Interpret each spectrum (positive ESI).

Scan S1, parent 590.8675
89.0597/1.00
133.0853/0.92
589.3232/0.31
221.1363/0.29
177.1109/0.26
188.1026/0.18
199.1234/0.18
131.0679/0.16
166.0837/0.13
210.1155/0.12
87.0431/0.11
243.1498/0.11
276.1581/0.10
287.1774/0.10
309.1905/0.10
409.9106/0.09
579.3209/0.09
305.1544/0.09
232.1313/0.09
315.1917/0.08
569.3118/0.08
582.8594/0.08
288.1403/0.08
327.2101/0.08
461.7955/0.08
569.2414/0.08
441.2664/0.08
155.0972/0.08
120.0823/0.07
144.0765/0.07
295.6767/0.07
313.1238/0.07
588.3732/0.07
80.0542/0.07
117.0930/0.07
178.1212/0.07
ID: Fragments with one fitting formula: 89.0597 C4H9O2+, 87.0431 C4H7O2+. Possible markers: 89.0597 (polyethylene glycol unit). tR 215 s.

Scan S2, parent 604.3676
133.0849/1.00 = C6H13O3+
89.0597/0.66 = C4H9O2+
177.1118/0.53 = C8H17O4+
221.1386/0.24 = C10H21O5+
265.1655/0.22 = C12H25O6+
359.1609/0.18
243.1533/0.17
155.1001/0.16
199.1259/0.15
602.3571/0.14
124.0824/0.14
593.3561/0.13
601.8557/0.12
593.8522/0.11
144.0753/0.10
90.0641/0.09
601.3249/0.08
87.0432/0.08 = C4H7O2+
200.1312/0.08
134.0879/0.07
301.1512/0.07
360.1632/0.07
102.0673/0.06
146.0939/0.06
353.2181/0.06 = C16H33O8+
602.3173/0.06
131.0708/0.06 = C6H11O3+
222.1401/0.06
414.1718/0.06
343.1662/0.06
483.2268/0.06
589.2881/0.06
239.1495/0.05 = C10H23O6+
602.8676/0.05
587.2866/0.05
125.1221/0.05
ID: Ion formula probably C30H54NO11+. This scan alone may not settle the call. (p = 0.85). tR 216 s.

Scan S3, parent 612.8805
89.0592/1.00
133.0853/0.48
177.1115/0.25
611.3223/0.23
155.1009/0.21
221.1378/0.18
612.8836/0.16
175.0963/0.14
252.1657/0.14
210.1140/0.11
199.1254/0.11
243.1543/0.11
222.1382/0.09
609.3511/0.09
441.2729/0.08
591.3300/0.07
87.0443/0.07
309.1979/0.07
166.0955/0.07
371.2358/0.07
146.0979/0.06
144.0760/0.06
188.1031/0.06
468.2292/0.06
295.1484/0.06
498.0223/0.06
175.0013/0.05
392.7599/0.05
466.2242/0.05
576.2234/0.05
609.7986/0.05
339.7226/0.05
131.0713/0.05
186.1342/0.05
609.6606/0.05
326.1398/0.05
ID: Fragments with one fitting formula: 144.0760 C5H10N3O2+, 89.0592 C4H9O2+, 87.0443 C4H7O2+. Possible markers: 89.0592 (polyethylene glycol unit). tR 216 s.

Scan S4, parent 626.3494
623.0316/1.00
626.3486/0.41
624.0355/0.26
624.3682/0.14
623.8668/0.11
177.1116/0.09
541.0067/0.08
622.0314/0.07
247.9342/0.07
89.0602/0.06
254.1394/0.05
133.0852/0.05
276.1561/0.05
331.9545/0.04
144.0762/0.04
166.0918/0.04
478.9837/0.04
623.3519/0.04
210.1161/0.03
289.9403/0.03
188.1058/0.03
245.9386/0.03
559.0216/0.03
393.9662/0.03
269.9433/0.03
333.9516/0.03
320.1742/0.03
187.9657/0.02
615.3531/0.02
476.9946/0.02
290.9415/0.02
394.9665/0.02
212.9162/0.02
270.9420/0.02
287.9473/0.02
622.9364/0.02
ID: Ion formula probably C30H53NNaO11+. This ion alone may not settle the call. Some main peaks are unassigned, so the spectrum may be mixed. tR 217 s.

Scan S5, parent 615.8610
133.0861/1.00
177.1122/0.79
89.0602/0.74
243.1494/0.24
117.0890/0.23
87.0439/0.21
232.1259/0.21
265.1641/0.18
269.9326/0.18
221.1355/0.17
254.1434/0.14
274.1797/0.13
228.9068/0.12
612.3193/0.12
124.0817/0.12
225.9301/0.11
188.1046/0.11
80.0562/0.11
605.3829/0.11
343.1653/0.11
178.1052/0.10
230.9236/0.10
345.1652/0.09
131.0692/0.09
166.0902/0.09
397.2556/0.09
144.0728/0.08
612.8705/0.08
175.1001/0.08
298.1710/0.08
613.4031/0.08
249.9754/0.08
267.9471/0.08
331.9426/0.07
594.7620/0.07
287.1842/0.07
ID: Fragments with one fitting formula: 133.0861 C6H13O3+, 89.0602 C4H9O2+, 87.0439 C4H7O2+. Possible markers: 133.0861 (polyethylene glycol unit), 89.0602 (polyethylene glycol unit). tR 217 s.

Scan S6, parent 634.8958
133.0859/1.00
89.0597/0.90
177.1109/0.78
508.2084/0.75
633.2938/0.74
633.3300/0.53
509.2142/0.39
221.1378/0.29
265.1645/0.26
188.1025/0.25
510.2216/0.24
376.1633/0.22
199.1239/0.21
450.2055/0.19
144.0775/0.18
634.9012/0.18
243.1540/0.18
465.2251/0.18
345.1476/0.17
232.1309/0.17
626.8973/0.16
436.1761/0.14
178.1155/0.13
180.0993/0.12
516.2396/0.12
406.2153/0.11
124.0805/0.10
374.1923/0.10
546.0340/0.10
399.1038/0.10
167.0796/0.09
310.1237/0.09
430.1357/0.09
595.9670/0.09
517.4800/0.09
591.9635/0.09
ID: Fragments with one fitting formula: 133.0859 C6H13O3+, 89.0597 C4H9O2+. Possible markers: 133.0859 (polyethylene glycol unit), 89.0597 (polyethylene glycol unit). tR 218 s.

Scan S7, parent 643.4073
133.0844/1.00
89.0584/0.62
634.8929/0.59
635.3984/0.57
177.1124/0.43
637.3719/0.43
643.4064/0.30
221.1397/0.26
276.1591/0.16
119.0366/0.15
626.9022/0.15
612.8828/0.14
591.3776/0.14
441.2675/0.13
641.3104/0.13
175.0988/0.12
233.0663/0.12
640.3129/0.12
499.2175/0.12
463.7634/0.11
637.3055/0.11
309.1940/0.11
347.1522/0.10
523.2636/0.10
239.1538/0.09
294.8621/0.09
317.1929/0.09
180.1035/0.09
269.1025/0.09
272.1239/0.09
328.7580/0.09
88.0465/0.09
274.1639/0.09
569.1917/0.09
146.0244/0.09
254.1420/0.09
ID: Ion formula probably C34H59O11+. This scan alone may not settle the call. tR 218 s.

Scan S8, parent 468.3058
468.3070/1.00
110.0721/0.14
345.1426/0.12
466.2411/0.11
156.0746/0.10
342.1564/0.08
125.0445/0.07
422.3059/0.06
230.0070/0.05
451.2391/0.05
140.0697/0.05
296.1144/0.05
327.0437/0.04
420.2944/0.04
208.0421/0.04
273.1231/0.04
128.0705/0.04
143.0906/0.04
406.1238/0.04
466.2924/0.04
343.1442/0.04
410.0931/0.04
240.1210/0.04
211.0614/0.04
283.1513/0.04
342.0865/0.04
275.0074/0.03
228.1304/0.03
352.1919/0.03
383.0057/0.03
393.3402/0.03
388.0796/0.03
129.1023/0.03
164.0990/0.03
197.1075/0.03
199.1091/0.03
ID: Ion formula probably C24H42N3O6+. This scan alone may not settle the call. tR 218 s.

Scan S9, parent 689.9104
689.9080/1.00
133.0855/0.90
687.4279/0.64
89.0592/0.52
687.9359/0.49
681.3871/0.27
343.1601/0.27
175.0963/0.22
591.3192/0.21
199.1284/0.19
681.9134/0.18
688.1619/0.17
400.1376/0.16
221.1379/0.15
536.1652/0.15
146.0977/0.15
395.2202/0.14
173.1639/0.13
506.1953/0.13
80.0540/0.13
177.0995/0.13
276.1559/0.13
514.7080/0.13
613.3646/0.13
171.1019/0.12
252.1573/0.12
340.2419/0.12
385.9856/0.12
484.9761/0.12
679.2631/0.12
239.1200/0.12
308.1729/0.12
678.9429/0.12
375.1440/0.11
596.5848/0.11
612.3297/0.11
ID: Fragments with one fitting formula: 171.1019 C9H15O3+, 89.0592 C4H9O2+. Possible markers: 89.0592 (polyethylene glycol unit). tR 222 s.

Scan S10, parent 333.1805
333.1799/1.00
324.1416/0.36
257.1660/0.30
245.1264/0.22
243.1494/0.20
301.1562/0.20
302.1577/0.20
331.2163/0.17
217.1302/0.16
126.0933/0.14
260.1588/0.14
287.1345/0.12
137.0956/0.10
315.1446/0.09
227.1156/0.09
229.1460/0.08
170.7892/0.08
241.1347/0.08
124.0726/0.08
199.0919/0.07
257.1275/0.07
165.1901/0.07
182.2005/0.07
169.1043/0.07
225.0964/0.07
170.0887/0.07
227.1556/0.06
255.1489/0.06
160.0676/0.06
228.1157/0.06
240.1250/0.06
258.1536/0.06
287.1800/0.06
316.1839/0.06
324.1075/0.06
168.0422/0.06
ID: Ion formula probably C18H25N2O4+. This scan alone may not settle the call. tR 224 s.

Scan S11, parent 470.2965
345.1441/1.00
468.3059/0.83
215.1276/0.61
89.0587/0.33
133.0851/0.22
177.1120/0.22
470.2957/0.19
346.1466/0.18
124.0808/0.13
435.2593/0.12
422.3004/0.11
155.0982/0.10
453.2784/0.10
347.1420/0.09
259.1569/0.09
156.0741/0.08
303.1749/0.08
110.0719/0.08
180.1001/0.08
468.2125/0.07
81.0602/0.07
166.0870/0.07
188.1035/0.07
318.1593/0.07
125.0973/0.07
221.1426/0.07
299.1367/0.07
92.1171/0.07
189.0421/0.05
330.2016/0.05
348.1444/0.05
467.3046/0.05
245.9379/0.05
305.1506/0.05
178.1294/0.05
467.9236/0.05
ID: The ion is C21H44NO10+. This scan alone may not settle the call. Some main peaks are unassigned, so the spectrum may be mixed. tR 224 s.

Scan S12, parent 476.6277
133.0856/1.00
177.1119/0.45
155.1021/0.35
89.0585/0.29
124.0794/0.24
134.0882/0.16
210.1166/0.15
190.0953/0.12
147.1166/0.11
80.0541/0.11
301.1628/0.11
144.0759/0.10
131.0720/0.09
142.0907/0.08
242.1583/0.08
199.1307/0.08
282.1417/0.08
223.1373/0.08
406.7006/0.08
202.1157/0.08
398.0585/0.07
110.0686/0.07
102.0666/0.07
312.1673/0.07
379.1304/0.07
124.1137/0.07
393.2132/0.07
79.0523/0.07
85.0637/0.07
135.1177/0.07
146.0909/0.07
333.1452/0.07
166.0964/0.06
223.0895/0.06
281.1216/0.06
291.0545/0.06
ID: Fragments with one fitting formula: 166.0964 C8H12N3O+, 147.1166 C11H15+, 144.0759 C5H10N3O2+. tR 225 s.

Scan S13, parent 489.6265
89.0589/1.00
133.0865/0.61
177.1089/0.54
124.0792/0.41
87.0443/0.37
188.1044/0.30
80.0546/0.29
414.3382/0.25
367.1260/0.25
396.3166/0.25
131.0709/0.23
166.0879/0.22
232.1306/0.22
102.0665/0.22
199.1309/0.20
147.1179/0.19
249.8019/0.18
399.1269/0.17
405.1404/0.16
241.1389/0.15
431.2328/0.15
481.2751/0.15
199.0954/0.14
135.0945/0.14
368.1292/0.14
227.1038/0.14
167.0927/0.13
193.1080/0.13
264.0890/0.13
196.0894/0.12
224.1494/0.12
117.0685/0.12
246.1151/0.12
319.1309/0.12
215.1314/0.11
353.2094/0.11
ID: Fragments with one fitting formula: 133.0865 C6H13O3+, 131.0709 C6H11O3+, 89.0589 C4H9O2+, 87.0443 C4H7O2+. Possible markers: 133.0865 (polyethylene glycol unit), 89.0589 (polyethylene glycol unit). tR 225 s.

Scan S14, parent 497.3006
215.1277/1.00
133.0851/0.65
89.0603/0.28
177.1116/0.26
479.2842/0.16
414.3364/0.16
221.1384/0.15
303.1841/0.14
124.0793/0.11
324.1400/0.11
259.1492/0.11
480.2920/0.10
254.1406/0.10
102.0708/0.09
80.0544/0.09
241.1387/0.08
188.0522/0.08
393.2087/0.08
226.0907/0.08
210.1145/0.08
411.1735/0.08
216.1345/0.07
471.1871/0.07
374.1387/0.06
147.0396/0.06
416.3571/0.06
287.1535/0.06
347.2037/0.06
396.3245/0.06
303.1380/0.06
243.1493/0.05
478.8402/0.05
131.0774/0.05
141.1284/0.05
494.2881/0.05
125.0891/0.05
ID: Fragments with one fitting formula: 89.0603 C4H9O2+. Possible markers: 89.0603 (polyethylene glycol unit). tR 227 s.

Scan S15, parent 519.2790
519.2769/1.00 = C25H43O11+ precursor
89.0593/0.12 = C4H9O2+
133.0855/0.10 = C6H13O3+
254.1403/0.03
177.1103/0.03
166.0892/0.03
243.1535/0.03
188.1040/0.03
199.1264/0.02
215.1306/0.02
331.1841/0.02
231.1150/0.02 = C18H15+
210.1150/0.02
217.1039/0.02
155.0976/0.01
463.2408/0.01
217.1372/0.01
216.1333/0.01
358.1449/0.01
221.1453/0.01
271.1390/0.01 = C10H23O8+
282.2068/0.01
461.2373/0.01 = C22H37O10+
137.0597/0.01 = C8H9O2+
202.8050/0.01
517.2615/0.01
284.1506/0.01
287.1884/0.01
514.9219/0.01
411.1717/0.01
434.5306/0.01
499.3189/0.01
ID: Ion formula probably C25H43O11+. This scan alone may not settle the call. (p = 0.90). tR 227 s.
Ranked candidates for C25H42O11 [M+H]+: O=Cc1ccc(OCCOCCOCCOCCOCCOCCOCCOCCOCCO)cc1, p=17%; other, p=83%

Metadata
Species: Homo sapiens
Acquired on: maXis impact HD
This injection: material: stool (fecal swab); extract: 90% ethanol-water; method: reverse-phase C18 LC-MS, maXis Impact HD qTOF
Dataset: American Gut Phase 1 - Metabolomics
Accession: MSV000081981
